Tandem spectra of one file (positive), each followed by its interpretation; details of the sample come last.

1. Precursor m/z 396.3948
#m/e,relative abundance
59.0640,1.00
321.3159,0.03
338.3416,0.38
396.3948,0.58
Ion formula probably C24H50N3O+. Another ion of the same compound would help confirm this. Much of the strong signal is not assigned to this ion. Retention 4.4 min.

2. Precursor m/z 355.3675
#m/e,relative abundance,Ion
57.0740,0.12,
69.0725,0.16,
81.0718,0.13,
83.0873,0.19,
95.0868,0.16,
97.1019,0.19,C7H13+
109.1021,0.13,
111.1170,0.13,C8H15+
114.0921,0.12,
121.1016,0.21,C9H13+
123.1171,0.12,C9H15+
135.1171,0.29,C10H15+
149.1325,0.25,C11H17+
163.1480,0.17,C12H19+
303.3035,0.67,
321.3138,0.81,
338.3402,1.00,C22H44NO+ loss of NH3
355.3672,0.12,C22H47N2O+ precursor
Ion formula probably C22H47N2O+. Retention 4.4 min.

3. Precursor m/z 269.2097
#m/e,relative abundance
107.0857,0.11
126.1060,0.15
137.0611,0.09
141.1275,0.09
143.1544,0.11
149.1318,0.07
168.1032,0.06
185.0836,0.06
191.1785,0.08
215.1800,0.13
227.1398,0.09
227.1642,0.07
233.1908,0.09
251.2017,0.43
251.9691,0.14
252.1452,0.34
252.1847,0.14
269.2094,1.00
Ion formula probably C16H29O3+. Retention 4.8 min.

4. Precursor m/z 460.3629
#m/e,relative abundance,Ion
88.1142,0.03,
149.1286,0.04,
159.0646,0.37,C7H11O4+
267.2636,0.03,
295.1889,0.02,
313.2762,0.02,
322.2604,0.01,
383.3130,0.69,C23H43O4+ loss of C2H7NO2
401.3409,0.03,
425.3391,0.07,
425.3704,0.03,
443.2555,0.03,
443.3188,0.05,
443.3510,0.04,
443.3758,0.03,
460.3634,1.00,C25H50NO6+ precursor
Ion formula probably C25H50NO6+. Retention 4.7 min.

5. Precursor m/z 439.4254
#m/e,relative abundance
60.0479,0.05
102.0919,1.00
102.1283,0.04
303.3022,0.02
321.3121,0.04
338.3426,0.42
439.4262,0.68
Tentative formulas, best first: C27H55N2O2+ (score 0.50, explains 76%). The first would be C27H54N2O2 as [M+H]+. Under C27H55N2O2+: main product ions: 338.3426 C22H44NO+, 102.1283 C6H16N+, 102.0919 C5H12NO+. Retention 4.4 min.

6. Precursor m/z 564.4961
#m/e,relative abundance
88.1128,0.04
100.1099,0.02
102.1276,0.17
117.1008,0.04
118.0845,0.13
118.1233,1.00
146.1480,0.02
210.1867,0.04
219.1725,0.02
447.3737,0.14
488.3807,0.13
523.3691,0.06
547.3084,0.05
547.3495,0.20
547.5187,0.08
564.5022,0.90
Small ions: 118.1233 C6H16NO+, 102.1276 C6H16N+. Tentative formulas, best first: C35H66NO4+ (score 0.29, explains 32%). Retention 4.8 min.

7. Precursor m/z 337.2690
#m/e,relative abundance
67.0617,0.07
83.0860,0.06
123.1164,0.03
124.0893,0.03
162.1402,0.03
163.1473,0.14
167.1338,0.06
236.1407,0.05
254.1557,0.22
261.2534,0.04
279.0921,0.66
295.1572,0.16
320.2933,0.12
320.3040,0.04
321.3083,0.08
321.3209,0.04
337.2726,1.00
Small ions: 83.0860 C6H11+. Retention 4.4 min.

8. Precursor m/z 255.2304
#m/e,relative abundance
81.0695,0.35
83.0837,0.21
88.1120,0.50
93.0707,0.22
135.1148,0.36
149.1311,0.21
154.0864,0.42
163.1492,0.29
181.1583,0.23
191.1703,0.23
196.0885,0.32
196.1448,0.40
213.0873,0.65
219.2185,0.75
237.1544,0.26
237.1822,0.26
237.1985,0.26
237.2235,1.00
Ion formula probably C16H31O2+. Retention 4.8 min.

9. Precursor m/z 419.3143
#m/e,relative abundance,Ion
57.0742,0.08,
71.0877,0.12,
85.1019,0.10,C6H13+
127.1475,0.13,C9H19+
149.0224,0.59,C8H5O3+
167.0342,0.04,C8H7O4+
275.1624,0.18,C17H23O3+
293.1746,0.11,C17H25O4+
360.3254,0.04,
384.3309,0.01,
419.3166,1.00,C26H43O4+ precursor
Likely Diisononyl phthalate, CC(C)CCCCCCOC(=O)c1ccccc1C(=O)OCCCCCCC(C)C or a close isomer (C26H42O4, [M+H]+). Class: Benzene and substituted derivatives. Retention 4.7 min.
Candidates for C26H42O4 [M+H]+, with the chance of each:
  Diisononyl phthalate, CC(C)CCCCCCOC(=O)c1ccccc1C(=O)OCCCCCCC(C)C 0.43
  Bis(3,5,5-trimethylhexyl) phthalate, CC(CCOC(=O)c1ccccc1C(=O)OCCC(C)CC(C)(C)C)CC(C)(C)C 0.08
  not listed 0.49

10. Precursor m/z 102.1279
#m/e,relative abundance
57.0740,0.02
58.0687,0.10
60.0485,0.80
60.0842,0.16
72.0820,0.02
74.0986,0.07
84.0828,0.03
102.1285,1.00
Ion formula probably C6H16N+. May be an in-source fragment. Retention 4.8 min.

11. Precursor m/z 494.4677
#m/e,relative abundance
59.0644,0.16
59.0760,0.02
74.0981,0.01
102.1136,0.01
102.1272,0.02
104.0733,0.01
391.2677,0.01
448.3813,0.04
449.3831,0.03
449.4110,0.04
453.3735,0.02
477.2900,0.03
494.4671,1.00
Precursor loses C2H7N to 449.4110. Small ions: 102.1272 C6H16N+. Retention 4.8 min.

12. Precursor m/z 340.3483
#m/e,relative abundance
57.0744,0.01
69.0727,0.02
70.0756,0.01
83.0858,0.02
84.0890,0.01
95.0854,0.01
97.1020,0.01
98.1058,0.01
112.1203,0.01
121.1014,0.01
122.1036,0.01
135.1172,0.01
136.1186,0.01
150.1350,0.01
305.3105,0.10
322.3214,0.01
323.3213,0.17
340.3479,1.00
Precursor loses NH3 to 323.3213, H2O + NH3 to 305.3105. Small ions: 135.1172 C10H15+, 121.1014 C9H13+, 95.0854 C7H11+, 83.0858 C6H11+. Retention 4.4 min.

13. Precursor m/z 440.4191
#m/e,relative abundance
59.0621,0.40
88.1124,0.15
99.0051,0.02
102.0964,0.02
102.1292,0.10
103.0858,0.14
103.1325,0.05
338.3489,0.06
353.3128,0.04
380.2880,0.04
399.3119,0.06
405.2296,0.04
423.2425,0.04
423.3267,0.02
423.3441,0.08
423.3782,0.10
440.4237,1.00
Small ions: 103.0858 C4H11N2O+, 88.1124 C5H14N+. Retention 4.7 min.

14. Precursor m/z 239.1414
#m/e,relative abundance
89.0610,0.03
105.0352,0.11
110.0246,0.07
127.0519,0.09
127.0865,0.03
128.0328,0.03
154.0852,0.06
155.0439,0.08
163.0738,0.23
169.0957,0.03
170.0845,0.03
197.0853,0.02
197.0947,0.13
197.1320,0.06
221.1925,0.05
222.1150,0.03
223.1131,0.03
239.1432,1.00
Precursor loses NH3 to 222.1150, C2H2O to 197.1320, C3H6 to 197.0947. Retention 4.8 min.

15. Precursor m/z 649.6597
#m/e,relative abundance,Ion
303.3022,0.05,C22H39+
312.3253,1.00,C20H42NO+
321.3131,0.10,C22H41O+
338.3412,0.98,C22H44NO+
649.6575,0.54,C42H85N2O2+ precursor
Ion formula probably C42H85N2O2+. Retention 4.4 min.

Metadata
Sample origin: Homo sapiens
Run details: strain: GSC 8-11; material: cultured cells; genotype: scrambled shRNA control
Title: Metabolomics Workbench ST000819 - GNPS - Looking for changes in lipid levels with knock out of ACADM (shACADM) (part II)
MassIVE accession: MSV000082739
